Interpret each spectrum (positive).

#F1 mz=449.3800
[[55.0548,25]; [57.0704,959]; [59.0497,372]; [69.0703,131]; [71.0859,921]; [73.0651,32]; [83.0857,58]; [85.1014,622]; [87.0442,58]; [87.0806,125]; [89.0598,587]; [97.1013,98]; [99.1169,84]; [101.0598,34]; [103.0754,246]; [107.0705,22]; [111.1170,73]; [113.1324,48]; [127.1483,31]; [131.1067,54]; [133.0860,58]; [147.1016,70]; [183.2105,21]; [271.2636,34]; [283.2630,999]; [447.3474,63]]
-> Fragments with one fitting formula: 147.1016 C7H15O3+, 133.0860 C6H13O3+, 131.1067 C7H15O2+, 111.1170 C8H15+, 103.0754 C5H11O2+, 99.1169 C7H15+, 97.1013 C7H13+, 89.0598 C4H9O2+, 87.0806 C5H11O+, 87.0442 C4H7O2+, 85.1014 C6H13+, 83.0857 C6H11+, 71.0859 C5H11+, 69.0703 C5H9+, 59.0497 C3H7O+, 57.0704 C4H9+. No formula scored well. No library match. It comes off at 5.8 min.

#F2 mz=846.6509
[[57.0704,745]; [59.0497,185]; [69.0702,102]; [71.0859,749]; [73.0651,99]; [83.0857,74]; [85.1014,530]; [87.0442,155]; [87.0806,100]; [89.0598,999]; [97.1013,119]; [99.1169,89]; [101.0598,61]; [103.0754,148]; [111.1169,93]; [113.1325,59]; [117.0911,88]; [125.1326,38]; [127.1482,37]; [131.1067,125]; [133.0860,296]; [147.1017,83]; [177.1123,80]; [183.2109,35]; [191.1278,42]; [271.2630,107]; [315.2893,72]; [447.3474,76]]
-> C43H92NO14+; most likely C43H88O14 as [M+NH4]+. No structure assigned. Likely class: Organooxygen compounds. Estimated probability 0.76. It comes off at 5.8 min.
Annotated peaks: 57.0704 C4H9+; 59.0497 C3H7O+; 69.0702 C5H9+; 71.0859 C5H11+; 73.0651 C4H9O+; 83.0857 C6H11+; 85.1014 C6H13+; 87.0442 C4H7O2+; 87.0806 C5H11O+; 89.0598 C4H9O2+; 97.1013 C7H13+; 99.1169 C7H15+; 101.0598 C5H9O2+; 103.0754 C5H11O2+; 111.1169 C8H15+; 113.1325 C8H17+; 117.0911 C6H13O2+; 131.1067 C7H15O2+; 133.0860 C6H13O3+; 147.1017 C7H15O3+; 177.1123 C8H17O4+; 191.1278 C9H19O4+; 271.2630 C17H35O2+; 315.2893 C19H39O3+; 447.3474 C28H47O4+

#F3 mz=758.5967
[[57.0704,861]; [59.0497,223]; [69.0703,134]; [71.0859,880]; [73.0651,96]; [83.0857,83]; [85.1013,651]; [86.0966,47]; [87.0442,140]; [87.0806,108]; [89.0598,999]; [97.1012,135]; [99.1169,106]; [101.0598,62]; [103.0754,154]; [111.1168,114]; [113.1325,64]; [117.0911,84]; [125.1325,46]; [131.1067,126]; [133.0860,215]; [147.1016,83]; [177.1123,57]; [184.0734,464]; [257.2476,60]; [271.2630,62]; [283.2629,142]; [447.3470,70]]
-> Fragments with one fitting formula: 147.1016 C7H15O3+, 133.0860 C6H13O3+, 131.1067 C7H15O2+, 117.0911 C6H13O2+, 113.1325 C8H17+, 111.1168 C8H15+, 103.0754 C5H11O2+, 101.0598 C5H9O2+, 99.1169 C7H15+, 97.1012 C7H13+, 89.0598 C4H9O2+, 87.0806 C5H11O+, 87.0442 C4H7O2+, 85.1013 C6H13+, 83.0857 C6H11+, 73.0651 C4H9O+, 71.0859 C5H11+, 69.0703 C5H9+, 59.0497 C3H7O+, 57.0704 C4H9+. No formula scored well. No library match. It comes off at 5.8 min.

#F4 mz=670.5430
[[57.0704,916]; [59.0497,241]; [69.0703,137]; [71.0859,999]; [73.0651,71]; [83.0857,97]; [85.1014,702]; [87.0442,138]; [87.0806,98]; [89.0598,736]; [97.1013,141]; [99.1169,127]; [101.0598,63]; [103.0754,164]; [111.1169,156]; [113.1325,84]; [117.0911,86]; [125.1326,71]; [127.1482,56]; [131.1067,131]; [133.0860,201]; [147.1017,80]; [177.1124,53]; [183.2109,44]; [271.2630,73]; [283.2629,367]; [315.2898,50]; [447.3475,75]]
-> C35H76NO10+; most likely C35H72O10 as [M+NH4]+. No structure assigned. A better scan would help confirm this. Estimated probability 0.87. It comes off at 5.8 min.
Annotated peaks: 57.0704 C4H9+; 59.0497 C3H7O+; 69.0703 C5H9+; 71.0859 C5H11+; 73.0651 C4H9O+; 83.0857 C6H11+; 85.1014 C6H13+; 87.0442 C4H7O2+; 87.0806 C5H11O+; 97.1013 C7H13+; 99.1169 C7H15+; 101.0598 C5H9O2+; 103.0754 C5H11O2+; 111.1169 C8H15+; 113.1325 C8H17+; 117.0911 C6H13O2+; 125.1326 C9H17+; 127.1482 C9H19+; 131.1067 C7H15O2+; 147.1017 C7H15O3+; 183.2109 C13H27+; 271.2630 C17H35O2+; 283.2629 C18H35O2+; 315.2898 C19H39O3+
Candidates for C35H72O10 [M+NH4]+, with the chance of each: CCCCCCCCCCCCOCC(C)OCC(C)OCC(C)OCC(C)OCC(C)OCCOCCOCCOCCO 39%; not listed 61%

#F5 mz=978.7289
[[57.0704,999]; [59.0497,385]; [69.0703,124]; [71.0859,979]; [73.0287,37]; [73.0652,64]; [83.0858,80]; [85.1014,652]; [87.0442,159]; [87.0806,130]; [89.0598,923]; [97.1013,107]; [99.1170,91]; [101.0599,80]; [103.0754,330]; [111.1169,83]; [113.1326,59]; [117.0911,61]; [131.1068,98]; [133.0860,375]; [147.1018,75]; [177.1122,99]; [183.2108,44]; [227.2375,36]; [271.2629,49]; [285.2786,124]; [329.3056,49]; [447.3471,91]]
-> C49H104NO17+; most likely C49H100O17 as [M+NH4]+. No structure assigned. Estimated probability 0.83. It comes off at 5.8 min.
Annotated peaks: 57.0704 C4H9+; 59.0497 C3H7O+; 69.0703 C5H9+; 71.0859 C5H11+; 73.0652 C4H9O+; 83.0858 C6H11+; 85.1014 C6H13+; 87.0442 C4H7O2+; 87.0806 C5H11O+; 89.0598 C4H9O2+; 97.1013 C7H13+; 99.1170 C7H15+; 101.0599 C5H9O2+; 103.0754 C5H11O2+; 111.1169 C8H15+; 113.1326 C8H17+; 117.0911 C6H13O2+; 131.1068 C7H15O2+; 133.0860 C6H13O3+; 147.1018 C7H15O3+; 177.1122 C8H17O4+; 183.2108 C13H27+; 271.2629 C17H35O2+; 285.2786 C18H37O2+; 329.3056 C20H41O3+; 447.3471 C28H47O4+

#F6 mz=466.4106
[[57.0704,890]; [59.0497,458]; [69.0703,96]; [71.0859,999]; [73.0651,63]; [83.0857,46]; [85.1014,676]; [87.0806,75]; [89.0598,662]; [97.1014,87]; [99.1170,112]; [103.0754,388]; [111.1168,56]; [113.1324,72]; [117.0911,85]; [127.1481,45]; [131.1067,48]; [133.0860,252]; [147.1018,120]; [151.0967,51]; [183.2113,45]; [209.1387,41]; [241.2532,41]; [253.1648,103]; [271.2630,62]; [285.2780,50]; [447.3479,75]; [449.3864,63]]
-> [M+NH4]+ of C25H52O6; a weak lead is CCCCCCCCCCCCCCCOCCOCCOCCOCCOCCO or something close to it. Estimated probability 0.51. It comes off at 5.9 min.
Annotated peaks: 57.0704 C4H9+; 59.0497 C3H7O+; 69.0703 C5H9+; 71.0859 C5H11+; 73.0651 C4H9O+; 83.0857 C6H11+; 85.1014 C6H13+; 87.0806 C5H11O+; 97.1014 C7H13+; 99.1170 C7H15+; 103.0754 C5H11O2+; 111.1168 C8H15+; 113.1324 C8H17+; 117.0911 C6H13O2+; 127.1481 C9H19+; 131.1067 C7H15O2+; 147.1018 C7H15O3+; 151.0967 C6H15O4+; 183.2113 C13H27+; 209.1387 C9H21O5+; 241.2532 C16H33O+; 253.1648 C11H25O6+
Candidates for C25H52O6 [M+NH4]+, with the chance of each: CCCCCCCCCCCCCCCOCCOCCOCCOCCOCCO 13%; CCCCCCCCCCCCCOCC(C)OCC(C)OCCOCCOCCO 5%; not listed 82%

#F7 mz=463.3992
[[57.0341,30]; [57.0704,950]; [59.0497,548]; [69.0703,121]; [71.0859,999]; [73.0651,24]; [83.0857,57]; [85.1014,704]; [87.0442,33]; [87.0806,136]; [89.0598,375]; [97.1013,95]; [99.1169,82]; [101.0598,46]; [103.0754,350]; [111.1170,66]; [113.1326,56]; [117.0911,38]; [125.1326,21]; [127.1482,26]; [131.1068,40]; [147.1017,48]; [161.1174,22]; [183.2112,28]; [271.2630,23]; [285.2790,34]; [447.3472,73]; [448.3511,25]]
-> Tentative composition C26H55O6+. Estimated probability 0.56. It comes off at 5.9 min.
Annotated peaks: 57.0704 C4H9+; 59.0497 C3H7O+; 69.0703 C5H9+; 71.0859 C5H11+; 83.0857 C6H11+; 85.1014 C6H13+; 87.0806 C5H11O+; 97.1013 C7H13+; 99.1169 C7H15+; 101.0598 C5H9O2+; 103.0754 C5H11O2+; 111.1170 C8H15+; 113.1326 C8H17+; 147.1017 C7H15O3+
Candidates for C26H54O6 [M+H]+, with the chance of each: CCCCCCCCCCCCCOCC(C)OCC(C)OCC(C)OCCOCCO 40%; not listed 60%

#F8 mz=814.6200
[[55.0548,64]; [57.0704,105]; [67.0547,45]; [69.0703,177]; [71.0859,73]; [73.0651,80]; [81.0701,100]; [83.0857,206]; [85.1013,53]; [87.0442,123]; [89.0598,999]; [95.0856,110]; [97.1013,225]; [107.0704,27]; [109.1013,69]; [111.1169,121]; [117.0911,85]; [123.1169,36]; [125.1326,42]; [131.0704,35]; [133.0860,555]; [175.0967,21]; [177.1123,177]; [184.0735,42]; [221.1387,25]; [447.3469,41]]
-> Fragments with one fitting formula: 133.0860 C6H13O3+, 117.0911 C6H13O2+, 111.1169 C8H15+, 109.1013 C8H13+, 97.1013 C7H13+, 95.0856 C7H11+, 89.0598 C4H9O2+, 87.0442 C4H7O2+, 85.1013 C6H13+, 83.0857 C6H11+, 81.0701 C6H9+, 73.0651 C4H9O+, 71.0859 C5H11+, 69.0703 C5H9+, 57.0704 C4H9+, 55.0548 C4H7+. No formula scored well. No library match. It comes off at 5.9 min.

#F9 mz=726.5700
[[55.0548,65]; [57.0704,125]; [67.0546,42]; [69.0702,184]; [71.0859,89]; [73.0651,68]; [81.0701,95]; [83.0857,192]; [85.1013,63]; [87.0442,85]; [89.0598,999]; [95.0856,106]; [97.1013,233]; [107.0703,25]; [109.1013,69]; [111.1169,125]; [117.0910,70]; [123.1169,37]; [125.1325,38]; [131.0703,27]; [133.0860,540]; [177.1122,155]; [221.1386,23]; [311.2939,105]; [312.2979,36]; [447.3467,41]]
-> [M+NH4]+ of C38H76O11; a weak lead is CCCCCCCCC=CCCCCCCCCOCCOCCOCCOCCOCCOCCOCCOCCOCCOCCO or something close to it. Estimated probability 0.63. It comes off at 5.9 min.
Annotated peaks: 55.0548 C4H7+; 57.0704 C4H9+; 67.0546 C5H7+; 69.0702 C5H9+; 71.0859 C5H11+; 73.0651 C4H9O+; 81.0701 C6H9+; 83.0857 C6H11+; 85.1013 C6H13+; 87.0442 C4H7O2+; 95.0856 C7H11+; 97.1013 C7H13+; 109.1013 C8H13+; 111.1169 C8H15+; 117.0910 C6H13O2+; 311.2939 C20H39O2+
Candidates for C38H76O11 [M+NH4]+, with the chance of each: CCCCCCCCC=CCCCCCCCCOCCOCCOCCOCCOCCOCCOCCOCCOCCOCCO 63%; not listed 37%

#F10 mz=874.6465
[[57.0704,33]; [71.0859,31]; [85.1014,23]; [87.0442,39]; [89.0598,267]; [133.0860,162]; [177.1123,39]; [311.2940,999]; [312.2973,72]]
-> C44H92NO15+; most likely C44H88O15 as [M+NH4]+. No structure assigned. Estimated probability 0.89. It comes off at 5.9 min.
Annotated peaks: 89.0598 C4H9O2+; 133.0860 C6H13O3+; 311.2940 C20H39O2+
Candidates for C44H88O15 [M+NH4]+, with the chance of each: CCCCCCCCCCCCCCCCCC(=O)OCCOCCOCCOCCOCCOCCOCCOCCOCCOCCOCCOCCOCCO (in silico) 22%; not listed 78%

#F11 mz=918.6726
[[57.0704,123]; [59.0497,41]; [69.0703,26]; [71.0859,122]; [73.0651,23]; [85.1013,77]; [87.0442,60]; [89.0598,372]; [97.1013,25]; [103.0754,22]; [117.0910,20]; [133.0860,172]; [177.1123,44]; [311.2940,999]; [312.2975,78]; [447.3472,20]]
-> [M+NH4]+ of C46H92O16; a weak lead is CCCCCCCCCCCCCCCCCC(=O)OCCOCCOCCOCCOCCOCCOCCOCCOCCOCCOCCOCCOCCOCCO or something close to it. Estimated probability 0.69. It comes off at 6.0 min.
Annotated peaks: 57.0704 C4H9+; 59.0497 C3H7O+; 71.0859 C5H11+; 85.1013 C6H13+; 87.0442 C4H7O2+; 89.0598 C4H9O2+; 133.0860 C6H13O3+; 177.1123 C8H17O4+; 311.2940 C20H39O2+
Candidates for C46H92O16 [M+NH4]+, with the chance of each: CCCCCCCCCCCCCCCCCC(=O)OCCOCCOCCOCCOCCOCCOCCOCCOCCOCCOCCOCCOCCOCCO 69%; not listed 31%

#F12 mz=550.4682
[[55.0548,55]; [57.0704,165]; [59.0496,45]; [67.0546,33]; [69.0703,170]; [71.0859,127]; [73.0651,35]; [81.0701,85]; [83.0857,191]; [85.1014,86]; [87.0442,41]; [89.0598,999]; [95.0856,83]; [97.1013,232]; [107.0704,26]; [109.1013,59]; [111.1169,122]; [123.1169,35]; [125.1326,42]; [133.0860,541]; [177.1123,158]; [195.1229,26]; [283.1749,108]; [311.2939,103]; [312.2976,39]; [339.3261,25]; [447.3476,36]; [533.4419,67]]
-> [M+NH4]+ of C30H60O7; a weak lead is CCCCCCCCC=CCCCCCCCCOCCOCCOCCOCCOCCOCCO or something close to it. Estimated probability 0.62. It comes off at 6.0 min.
Annotated peaks: 55.0548 C4H7+; 57.0704 C4H9+; 59.0496 C3H7O+; 69.0703 C5H9+; 71.0859 C5H11+; 81.0701 C6H9+; 83.0857 C6H11+; 85.1014 C6H13+; 87.0442 C4H7O2+; 95.0856 C7H11+; 97.1013 C7H13+; 109.1013 C8H13+; 111.1169 C8H15+; 125.1326 C9H17+; 283.1749 C12H27O7+; 533.4419 C30H61O7+ (NH3 lost)
Candidates for C30H60O7 [M+NH4]+, with the chance of each: CCCCCCCCC=CCCCCCCCCOCCOCCOCCOCCOCCOCCO 62%; not listed 38%

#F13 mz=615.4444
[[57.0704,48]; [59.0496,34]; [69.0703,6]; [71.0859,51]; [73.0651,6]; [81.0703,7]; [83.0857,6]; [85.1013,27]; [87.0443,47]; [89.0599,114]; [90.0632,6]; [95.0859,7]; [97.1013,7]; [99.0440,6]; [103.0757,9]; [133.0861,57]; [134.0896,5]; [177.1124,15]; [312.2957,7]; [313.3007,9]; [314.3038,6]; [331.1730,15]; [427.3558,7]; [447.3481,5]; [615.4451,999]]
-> Fragments with one fitting formula: 133.0861 C6H13O3+, 103.0757 C5H11O2+, 97.1013 C7H13+, 95.0859 C7H11+, 89.0599 C4H9O2+, 87.0443 C4H7O2+, 85.1013 C6H13+, 83.0857 C6H11+, 81.0703 C6H9+, 73.0651 C4H9O+, 71.0859 C5H11+, 69.0703 C5H9+, 59.0496 C3H7O+, 57.0704 C4H9+. Tentative formulas, best first: C32H64NaO9+ 0.16. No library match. It comes off at 6.0 min.

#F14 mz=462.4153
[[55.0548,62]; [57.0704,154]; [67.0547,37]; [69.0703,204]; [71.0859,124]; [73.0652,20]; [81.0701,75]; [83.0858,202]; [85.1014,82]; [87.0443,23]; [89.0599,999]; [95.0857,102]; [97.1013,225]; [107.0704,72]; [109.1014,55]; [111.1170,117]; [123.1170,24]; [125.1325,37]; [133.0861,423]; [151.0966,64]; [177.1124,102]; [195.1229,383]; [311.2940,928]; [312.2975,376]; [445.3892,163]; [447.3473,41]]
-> [M+NH4]+ of C26H52O5; a weak lead is 2-[2-[2-(2-octadec-9-enoxyethoxy)ethoxy]ethoxy]ethanol, CCCCCCCCC=CCCCCCCCCOCCOCCOCCOCCO or something close to it. Estimated probability 0.66. It comes off at 6.0 min.
Annotated peaks: 55.0548 C4H7+; 57.0704 C4H9+; 69.0703 C5H9+; 71.0859 C5H11+; 81.0701 C6H9+; 83.0858 C6H11+; 85.1014 C6H13+; 95.0857 C7H11+; 97.1013 C7H13+; 107.0704 C4H11O3+; 109.1014 C8H13+; 111.1170 C8H15+; 151.0966 C6H15O4+; 195.1229 C8H19O5+; 445.3892 C26H53O5+ (NH3 lost)
Candidates for C26H52O5 [M+NH4]+, with the chance of each: 2-[2-[2-(2-octadec-9-enoxyethoxy)ethoxy]ethoxy]ethanol, CCCCCCCCC=CCCCCCCCCOCCOCCOCCOCCO 66%; not listed 34%

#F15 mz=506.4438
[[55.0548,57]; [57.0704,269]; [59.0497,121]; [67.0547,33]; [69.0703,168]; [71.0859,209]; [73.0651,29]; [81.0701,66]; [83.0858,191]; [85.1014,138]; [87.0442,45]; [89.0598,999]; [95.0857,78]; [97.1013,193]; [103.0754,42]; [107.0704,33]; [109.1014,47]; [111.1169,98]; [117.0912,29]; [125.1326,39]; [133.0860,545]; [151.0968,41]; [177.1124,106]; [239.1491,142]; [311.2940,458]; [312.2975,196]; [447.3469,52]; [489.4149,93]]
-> [M+NH4]+ of C28H56O6; a weak lead is CCCCCCCCC=CCCCCCCCCOCCOCCOCCOCCOCCO or something close to it. Estimated probability 0.52. It comes off at 6.0 min.
Annotated peaks: 55.0548 C4H7+; 57.0704 C4H9+; 59.0497 C3H7O+; 69.0703 C5H9+; 71.0859 C5H11+; 81.0701 C6H9+; 83.0858 C6H11+; 85.1014 C6H13+; 87.0442 C4H7O2+; 95.0857 C7H11+; 97.1013 C7H13+; 103.0754 C5H11O2+; 109.1014 C8H13+; 111.1169 C8H15+; 151.0968 C6H15O4+; 239.1491 C10H23O6+; 489.4149 C28H57O6+ (NH3 lost)
Candidates for C28H56O6 [M+NH4]+, with the chance of each: CCCCCCCCC=CCCCCCCCCOCCOCCOCCOCCOCCO 35%; not listed 65%

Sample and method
Organism: Homo sapiens
MS platform: Q Exactive
Material: oral cavity
Method: C18 positive ESI, Q Exactive
Clinical group: healthy
Extract: ethanol-water (9:1)
Dataset: Amerindians UrbanizationGradient
MassIVE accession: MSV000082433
